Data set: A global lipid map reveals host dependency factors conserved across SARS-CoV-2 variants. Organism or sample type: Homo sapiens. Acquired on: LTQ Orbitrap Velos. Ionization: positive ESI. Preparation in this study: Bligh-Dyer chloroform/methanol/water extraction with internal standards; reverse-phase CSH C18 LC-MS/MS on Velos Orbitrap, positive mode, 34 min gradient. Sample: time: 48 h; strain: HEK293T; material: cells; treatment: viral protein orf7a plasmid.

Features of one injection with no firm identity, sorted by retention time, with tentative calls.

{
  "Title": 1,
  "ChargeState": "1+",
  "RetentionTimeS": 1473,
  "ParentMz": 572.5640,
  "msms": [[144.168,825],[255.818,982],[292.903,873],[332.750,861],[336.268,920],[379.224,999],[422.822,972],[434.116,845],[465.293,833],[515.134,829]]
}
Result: Best ion formula, uncertain: C35H74NO4+. A better scan would help confirm this.

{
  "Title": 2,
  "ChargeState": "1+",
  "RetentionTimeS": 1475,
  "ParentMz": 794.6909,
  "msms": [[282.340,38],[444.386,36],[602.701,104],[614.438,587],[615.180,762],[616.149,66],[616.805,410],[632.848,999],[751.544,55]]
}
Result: Ion formula C48H92NO7+; adduct and structure open. A better scan would help confirm this. Some main peaks are unassigned, so the spectrum may be mixed.

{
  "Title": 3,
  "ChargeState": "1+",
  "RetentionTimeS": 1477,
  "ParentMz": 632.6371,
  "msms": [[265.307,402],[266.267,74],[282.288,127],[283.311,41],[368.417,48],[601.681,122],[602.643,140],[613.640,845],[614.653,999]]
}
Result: Likely inorganic or metal-containing ion.

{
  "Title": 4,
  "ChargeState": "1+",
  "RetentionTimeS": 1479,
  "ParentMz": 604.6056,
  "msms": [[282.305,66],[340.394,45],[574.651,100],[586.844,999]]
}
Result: Ion formula C40H78NO2+; adduct and structure open. A better scan would help confirm this. Some main peaks are unassigned, so the spectrum may be mixed.

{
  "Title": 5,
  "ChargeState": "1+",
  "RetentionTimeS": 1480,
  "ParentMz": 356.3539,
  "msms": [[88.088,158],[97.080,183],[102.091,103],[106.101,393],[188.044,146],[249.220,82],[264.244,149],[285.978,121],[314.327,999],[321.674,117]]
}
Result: Ion formula C22H46NO2+; adduct and structure open. Some main peaks are unassigned, so the spectrum may be mixed.

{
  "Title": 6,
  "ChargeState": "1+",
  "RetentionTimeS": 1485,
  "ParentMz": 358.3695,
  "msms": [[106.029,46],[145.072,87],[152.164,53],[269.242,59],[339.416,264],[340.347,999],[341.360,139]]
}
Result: Ion formula C22H48NO2+; adduct and structure open. A better scan would help confirm this. Some main peaks are unassigned, so the spectrum may be mixed.

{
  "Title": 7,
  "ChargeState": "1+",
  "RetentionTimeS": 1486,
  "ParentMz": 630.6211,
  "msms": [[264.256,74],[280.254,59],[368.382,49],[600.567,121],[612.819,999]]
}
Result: Ion formula C42H80NO2+; adduct and structure open. A better scan would help confirm this. Some main peaks are unassigned, so the spectrum may be mixed.

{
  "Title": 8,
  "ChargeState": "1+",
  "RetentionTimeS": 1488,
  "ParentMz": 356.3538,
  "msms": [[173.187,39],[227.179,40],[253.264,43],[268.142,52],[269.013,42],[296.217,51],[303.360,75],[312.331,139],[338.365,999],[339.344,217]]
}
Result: Best ion formula, uncertain: C22H46NO2+. Some main peaks are unassigned, so the spectrum may be mixed.

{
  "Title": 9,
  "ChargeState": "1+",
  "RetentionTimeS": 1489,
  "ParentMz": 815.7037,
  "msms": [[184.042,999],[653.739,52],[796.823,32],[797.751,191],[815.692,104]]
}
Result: Best ion formula, uncertain: C47H96N2O6P+.

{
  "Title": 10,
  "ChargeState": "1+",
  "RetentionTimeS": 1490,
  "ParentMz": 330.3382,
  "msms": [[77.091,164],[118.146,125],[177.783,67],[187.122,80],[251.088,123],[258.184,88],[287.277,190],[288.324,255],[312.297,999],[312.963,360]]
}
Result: Best ion formula, uncertain: C20H44NO2+. Some main peaks are unassigned, so the spectrum may be mixed.

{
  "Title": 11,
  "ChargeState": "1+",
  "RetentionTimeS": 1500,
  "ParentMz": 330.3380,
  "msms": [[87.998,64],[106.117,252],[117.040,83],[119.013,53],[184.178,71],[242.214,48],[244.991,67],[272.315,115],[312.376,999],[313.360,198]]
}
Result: Best ion formula, uncertain: C20H44NO2+. Some main peaks are unassigned, so the spectrum may be mixed.

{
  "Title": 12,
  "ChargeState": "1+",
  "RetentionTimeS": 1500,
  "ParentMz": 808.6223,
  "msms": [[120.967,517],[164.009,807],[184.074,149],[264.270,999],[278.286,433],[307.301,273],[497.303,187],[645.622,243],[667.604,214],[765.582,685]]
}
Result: Best ion formula, uncertain: C47H87NO7P+. A better scan would help confirm this.
Assigned peaks: 184.074: C5H15NO4P+; 264.270: C18H34N+; 278.286: C19H36N+; 307.301: C21H39O+; 645.622: C43H81O3+; 667.604: C45H79O3+; 765.582: C45H82O7P+ (C2H5N lost)

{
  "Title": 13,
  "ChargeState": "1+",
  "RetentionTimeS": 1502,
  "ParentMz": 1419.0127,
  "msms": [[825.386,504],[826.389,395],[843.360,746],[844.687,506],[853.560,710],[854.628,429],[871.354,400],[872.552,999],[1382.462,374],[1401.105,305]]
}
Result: Best ion formula, uncertain: C77H146NO17P2+. Some main peaks are unassigned, so the spectrum may be mixed.

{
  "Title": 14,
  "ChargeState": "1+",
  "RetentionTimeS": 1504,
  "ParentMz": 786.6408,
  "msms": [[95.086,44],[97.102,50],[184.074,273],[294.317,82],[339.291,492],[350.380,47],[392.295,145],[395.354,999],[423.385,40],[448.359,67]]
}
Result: Tentatively the lipid PE O-40:2 (C45H88NO7P, [M+H]+).
Assigned peaks: 95.086: C7H11+; 97.102: C7H13+; 184.074: C5H15NO4P+; 294.317: C20H40N+; 339.291: C21H39O3+; 350.380: C24H48N+; 392.295: C20H43NO4P+; 395.354: C25H47O3+; 423.385: C27H51O3+; 448.359: C24H51NO4P+

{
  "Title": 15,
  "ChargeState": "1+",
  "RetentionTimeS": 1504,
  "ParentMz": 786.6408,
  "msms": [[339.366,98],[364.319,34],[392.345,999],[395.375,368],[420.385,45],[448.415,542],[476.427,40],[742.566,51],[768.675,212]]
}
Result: Best ion formula, uncertain: C45H89NO7P+. A better scan would help confirm this.

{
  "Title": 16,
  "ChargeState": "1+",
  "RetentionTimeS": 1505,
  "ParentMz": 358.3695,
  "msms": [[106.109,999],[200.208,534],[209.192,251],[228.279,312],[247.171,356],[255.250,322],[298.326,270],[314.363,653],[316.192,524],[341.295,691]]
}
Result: Ion formula C22H48NO2+; adduct and structure open.

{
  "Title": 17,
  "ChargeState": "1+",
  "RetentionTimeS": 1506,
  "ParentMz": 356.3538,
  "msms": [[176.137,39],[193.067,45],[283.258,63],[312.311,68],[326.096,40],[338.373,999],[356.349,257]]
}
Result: Best ion formula, uncertain: C22H46NO2+. Some main peaks are unassigned, so the spectrum may be mixed.

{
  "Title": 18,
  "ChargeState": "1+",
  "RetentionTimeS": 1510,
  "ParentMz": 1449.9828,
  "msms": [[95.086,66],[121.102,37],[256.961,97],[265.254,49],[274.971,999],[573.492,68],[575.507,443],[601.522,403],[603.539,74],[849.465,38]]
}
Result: Best ion formula, uncertain: C79H144NaO17P2+.
Assigned peaks: 95.086: C7H11+; 256.961: C3H8NaO8P2+; 265.254: C18H33O+; 274.971: C3H10NaO9P2+

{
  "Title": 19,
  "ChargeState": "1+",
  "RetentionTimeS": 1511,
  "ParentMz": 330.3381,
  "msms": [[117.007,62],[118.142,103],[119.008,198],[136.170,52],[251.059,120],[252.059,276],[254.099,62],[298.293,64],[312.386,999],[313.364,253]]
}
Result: Best ion formula, uncertain: C20H44NO2+. Some main peaks are unassigned, so the spectrum may be mixed.

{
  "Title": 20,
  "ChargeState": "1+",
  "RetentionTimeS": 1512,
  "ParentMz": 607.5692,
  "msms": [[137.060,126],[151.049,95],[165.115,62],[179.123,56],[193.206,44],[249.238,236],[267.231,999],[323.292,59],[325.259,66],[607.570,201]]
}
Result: Ion formula C39H75O4+; adduct and structure open. A better scan would help confirm this.

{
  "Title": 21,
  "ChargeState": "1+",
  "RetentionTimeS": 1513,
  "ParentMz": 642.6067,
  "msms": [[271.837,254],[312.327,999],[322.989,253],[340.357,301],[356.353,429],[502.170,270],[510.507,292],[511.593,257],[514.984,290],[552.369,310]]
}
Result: Ion formula C39H80NO5+; adduct and structure open.

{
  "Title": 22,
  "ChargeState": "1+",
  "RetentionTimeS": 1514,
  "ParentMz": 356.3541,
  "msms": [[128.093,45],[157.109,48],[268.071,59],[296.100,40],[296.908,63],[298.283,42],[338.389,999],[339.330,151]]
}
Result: Ion formula C22H46NO2+; adduct and structure open. Some main peaks are unassigned, so the spectrum may be mixed.

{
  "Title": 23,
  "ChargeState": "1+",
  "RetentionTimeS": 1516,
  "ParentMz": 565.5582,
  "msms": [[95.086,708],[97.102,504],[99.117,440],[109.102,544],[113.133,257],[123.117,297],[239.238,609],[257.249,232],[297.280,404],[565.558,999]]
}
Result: Candidate ion formulas, none certain: C37H73O3+, score 0.79. Top candidate: [M+H]+ of C37H72O3. If C37H73O3+: peaks explained: 297.280 C19H37O2+, 257.249 C16H33O2+, 239.238 C16H31O+, 123.117 C9H15+, 113.133 C8H17+, 109.102 C8H13+, 99.117 C7H15+, 97.102 C7H13+, 95.086 C7H11+.

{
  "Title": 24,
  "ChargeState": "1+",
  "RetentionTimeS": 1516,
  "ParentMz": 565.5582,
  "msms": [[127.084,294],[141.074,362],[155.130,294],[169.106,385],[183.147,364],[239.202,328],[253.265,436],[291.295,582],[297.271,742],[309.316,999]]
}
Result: Best ion formula, uncertain: C37H73O3+. Some main peaks are unassigned, so the spectrum may be mixed.

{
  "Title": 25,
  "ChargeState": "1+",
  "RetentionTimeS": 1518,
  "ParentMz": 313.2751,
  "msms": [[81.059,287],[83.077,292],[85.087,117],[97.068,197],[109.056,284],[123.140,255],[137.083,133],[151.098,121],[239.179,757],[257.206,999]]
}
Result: Ion formula C19H37O3+; adduct and structure open. A better scan would help confirm this. Some main peaks are unassigned, so the spectrum may be mixed.

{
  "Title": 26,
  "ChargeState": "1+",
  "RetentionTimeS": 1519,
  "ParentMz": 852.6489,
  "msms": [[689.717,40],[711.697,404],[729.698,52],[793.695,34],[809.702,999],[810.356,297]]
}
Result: Ion formula C47H92NNaO8P+; adduct and structure open. A better scan would help confirm this. Some main peaks are unassigned, so the spectrum may be mixed.

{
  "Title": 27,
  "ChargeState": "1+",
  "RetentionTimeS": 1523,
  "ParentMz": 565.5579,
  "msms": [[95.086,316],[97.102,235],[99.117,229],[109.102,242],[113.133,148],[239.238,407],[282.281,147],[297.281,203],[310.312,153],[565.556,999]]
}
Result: Candidate ion formulas, none certain: C37H73O3+, score 0.72. Top candidate: [M+H]+ of C37H72O3. If C37H73O3+: main product ions: 297.281 C19H37O2+, 239.238 C16H31O+, 113.133 C8H17+, 109.102 C8H13+, 99.117 C7H15+, 97.102 C7H13+, 95.086 C7H11+.

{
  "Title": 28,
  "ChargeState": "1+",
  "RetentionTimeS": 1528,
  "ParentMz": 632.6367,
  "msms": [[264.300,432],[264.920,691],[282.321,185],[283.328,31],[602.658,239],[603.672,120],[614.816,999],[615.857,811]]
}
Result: Likely inorganic or metal-containing ion.

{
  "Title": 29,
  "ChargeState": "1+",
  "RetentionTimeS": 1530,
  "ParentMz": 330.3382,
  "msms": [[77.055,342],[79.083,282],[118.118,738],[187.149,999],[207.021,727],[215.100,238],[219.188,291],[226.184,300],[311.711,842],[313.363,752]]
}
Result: Best ion formula, uncertain: C20H44NO2+. Some main peaks are unassigned, so the spectrum may be mixed.

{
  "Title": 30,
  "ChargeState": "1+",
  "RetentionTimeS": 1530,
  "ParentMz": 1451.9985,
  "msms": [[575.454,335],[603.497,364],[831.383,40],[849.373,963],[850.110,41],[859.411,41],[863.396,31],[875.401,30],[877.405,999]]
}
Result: Best ion formula, uncertain: C79H146NaO17P2+. A better scan would help confirm this. Some main peaks are unassigned, so the spectrum may be mixed.
